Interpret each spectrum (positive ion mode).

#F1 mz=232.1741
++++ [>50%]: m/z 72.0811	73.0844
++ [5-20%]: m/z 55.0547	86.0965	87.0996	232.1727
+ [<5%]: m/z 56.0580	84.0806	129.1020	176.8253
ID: C11H23N2O3+; most likely C11H22N2O3 as [M+H]+. No structure assigned. Class: Carboxylic acids and derivatives. The selected precursor is its M+1 isotope peak. Confidence 0.93. tR 1.0 min.

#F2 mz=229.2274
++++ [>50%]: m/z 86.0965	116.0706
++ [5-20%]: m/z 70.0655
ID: Composition C13H29N2O+; not identified further. This scan alone may not settle the call. Much of the strong signal is not assigned to this ion. tR 1.0 min.

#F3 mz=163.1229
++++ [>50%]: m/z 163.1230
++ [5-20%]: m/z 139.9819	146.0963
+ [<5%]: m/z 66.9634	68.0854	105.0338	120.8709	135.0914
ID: Ion formula probably C10H15N2+. This scan alone may not settle the call. tR 1.0 min.

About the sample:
Source given for the study: environmental samples
Acquired on: Q Exactive
Method: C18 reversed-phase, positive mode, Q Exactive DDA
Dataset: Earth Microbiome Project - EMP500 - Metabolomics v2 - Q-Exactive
